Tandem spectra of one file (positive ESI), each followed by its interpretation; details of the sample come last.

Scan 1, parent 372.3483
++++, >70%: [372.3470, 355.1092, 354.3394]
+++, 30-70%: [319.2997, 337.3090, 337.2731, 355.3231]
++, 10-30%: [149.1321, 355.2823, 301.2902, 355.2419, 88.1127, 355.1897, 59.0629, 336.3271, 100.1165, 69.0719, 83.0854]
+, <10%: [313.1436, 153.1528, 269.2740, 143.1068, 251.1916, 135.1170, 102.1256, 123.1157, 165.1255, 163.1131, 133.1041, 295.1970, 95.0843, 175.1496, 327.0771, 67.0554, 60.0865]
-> Composition C22H46NO3+; not identified further. It comes off at 1.5 min.

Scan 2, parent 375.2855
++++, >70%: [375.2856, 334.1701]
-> Best ion formula, uncertain: C22H40NaO3+. This ion alone may not settle the call. It comes off at 1.8 min.

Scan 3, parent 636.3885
++++, >70%: [636.3848 [precursor]]
++, 10-30%: [184.0730 [C5H15NO4P+], 618.3711]
+, <10%: [496.3351, 453.3348, 313.2831, 619.3809, 495.3509, 477.3275, 634.3798]
-> Best ion formula, uncertain: C31H59NO10P+. This ion alone may not settle the call. Estimated probability 0.60. It comes off at 1.5 min.

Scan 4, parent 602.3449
++++, >70%: [602.3433 [precursor]]
+++, 30-70%: [543.2698 [C25H45NaO9P+ loss of C3H9N]]
++, 10-30%: [419.2798 [C25H39O5+]]
+, <10%: [542.3317, 441.2326, 544.3353 [C26H52NNaO7P+ loss of C2H2O2], 584.3180, 342.3064, 397.2859, 520.3297]
-> Tentatively the lipid PC 20:1;O (C28H54NO9P, [M+Na]+). Estimated probability 0.65. It comes off at 1.6 min.

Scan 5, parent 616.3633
++++, >70%: [616.3586 [precursor]]
++, 10-30%: [557.2841 [C26H47NaO9P+ loss of C3H9N], 433.2917 [C24H42NaO5+]]
+, <10%: [411.3042 [C24H44O3P+], 573.2809, 475.3106, 475.3322 [C27H49NaO3P+], 184.0748 [C12H10NO+], 441.2423, 459.2522 [C23H40O7P+], 146.9826 [C2H5NaO4P+], 598.3638, 457.1984]
-> Tentatively the lipid PC 21:1;O (C29H56NO9P, [M+Na]+). Estimated probability 0.55. It comes off at 1.8 min.

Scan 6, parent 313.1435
++++, >70%: [149.0235 [C8H5O3+]]
+++, 30-70%: [91.0550 [C7H7+]]
++, 10-30%: [205.0859 [C12H13O3+], 313.1395]
+, <10%: [295.2794, 65.0412, 84.0816, 121.0255, 121.0368]
-> [M+H]+ of C19H20O4; probably Benzyl butyl phthalate, CCCCOC(=O)c1ccccc1C(=O)OCc1ccccc1 or a near isomer. Likely class: Benzene and substituted derivatives. Estimated probability 0.81. It comes off at 1.5 min.
Ranked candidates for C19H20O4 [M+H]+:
  Benzyl butyl phthalate, CCCCOC(=O)c1ccccc1C(=O)OCc1ccccc1, p=0.45
  something else, p=0.55

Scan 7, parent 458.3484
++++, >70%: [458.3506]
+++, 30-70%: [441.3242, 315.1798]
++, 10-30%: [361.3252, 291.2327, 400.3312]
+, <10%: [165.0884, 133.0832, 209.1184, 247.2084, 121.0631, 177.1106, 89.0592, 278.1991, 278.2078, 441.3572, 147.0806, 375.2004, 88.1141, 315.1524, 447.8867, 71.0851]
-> Best ion formula, uncertain: C25H48NO6+. This ion alone may not settle the call. It comes off at 1.6 min.

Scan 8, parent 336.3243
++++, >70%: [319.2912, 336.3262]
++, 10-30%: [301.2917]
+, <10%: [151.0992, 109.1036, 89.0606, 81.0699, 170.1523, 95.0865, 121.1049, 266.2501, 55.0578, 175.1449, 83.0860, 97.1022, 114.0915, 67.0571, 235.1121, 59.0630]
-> Best ion formula, uncertain: C22H42NO+. A better scan would help confirm this. It comes off at 1.8 min.

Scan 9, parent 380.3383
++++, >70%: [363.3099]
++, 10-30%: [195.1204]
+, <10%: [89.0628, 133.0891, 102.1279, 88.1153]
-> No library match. No formula scored well. Small ions: 102.1279 C6H16N+. It comes off at 1.5 min.

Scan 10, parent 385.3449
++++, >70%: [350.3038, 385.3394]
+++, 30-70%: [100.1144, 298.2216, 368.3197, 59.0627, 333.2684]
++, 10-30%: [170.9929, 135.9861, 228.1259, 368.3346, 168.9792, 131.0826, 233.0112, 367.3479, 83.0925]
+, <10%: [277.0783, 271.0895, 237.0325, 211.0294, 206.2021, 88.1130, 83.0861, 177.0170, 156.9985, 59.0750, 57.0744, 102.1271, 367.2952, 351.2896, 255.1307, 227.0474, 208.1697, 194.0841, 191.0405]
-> Best ion formula, uncertain: C22H45N2O3+. A better scan would help confirm this. It comes off at 1.5 min.

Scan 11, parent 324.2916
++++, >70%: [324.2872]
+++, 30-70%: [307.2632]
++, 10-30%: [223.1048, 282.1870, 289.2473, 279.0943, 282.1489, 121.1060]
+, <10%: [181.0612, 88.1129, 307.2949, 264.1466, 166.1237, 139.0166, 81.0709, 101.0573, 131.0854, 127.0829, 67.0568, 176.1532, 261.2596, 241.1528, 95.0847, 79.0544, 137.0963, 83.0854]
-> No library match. No formula scored well. Small ions: 166.1237 C10H16NO+, 95.0847 C7H11+, 88.1129 C5H14N+, 81.0709 C6H9+. It comes off at 1.4 min.

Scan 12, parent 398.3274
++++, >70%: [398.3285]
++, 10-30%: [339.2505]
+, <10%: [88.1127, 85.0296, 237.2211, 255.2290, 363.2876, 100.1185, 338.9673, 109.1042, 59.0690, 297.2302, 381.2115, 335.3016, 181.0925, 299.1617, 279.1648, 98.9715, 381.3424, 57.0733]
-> Best ion formula, uncertain: C23H44NO4+. It comes off at 1.5 min.

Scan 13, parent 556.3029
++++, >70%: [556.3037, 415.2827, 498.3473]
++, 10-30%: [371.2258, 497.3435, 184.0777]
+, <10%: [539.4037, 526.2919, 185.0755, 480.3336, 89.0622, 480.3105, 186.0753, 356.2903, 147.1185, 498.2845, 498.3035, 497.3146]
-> Best ion formula, uncertain: C28H47NO8P+. It comes off at 1.5 min.

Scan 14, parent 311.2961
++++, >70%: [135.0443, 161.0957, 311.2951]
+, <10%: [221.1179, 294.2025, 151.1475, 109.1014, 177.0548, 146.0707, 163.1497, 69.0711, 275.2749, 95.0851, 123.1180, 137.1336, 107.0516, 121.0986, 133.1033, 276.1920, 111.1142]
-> Composition C20H39O2+; not identified further. A better scan would help confirm this. It comes off at 1.7 min.

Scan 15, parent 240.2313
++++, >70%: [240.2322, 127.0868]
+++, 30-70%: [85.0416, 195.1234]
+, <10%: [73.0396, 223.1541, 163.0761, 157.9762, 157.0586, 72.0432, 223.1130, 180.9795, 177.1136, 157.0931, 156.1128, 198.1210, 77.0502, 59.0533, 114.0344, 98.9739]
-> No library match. No formula scored well. It comes off at 1.5 min.

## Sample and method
Run type: pooled QC
Dataset: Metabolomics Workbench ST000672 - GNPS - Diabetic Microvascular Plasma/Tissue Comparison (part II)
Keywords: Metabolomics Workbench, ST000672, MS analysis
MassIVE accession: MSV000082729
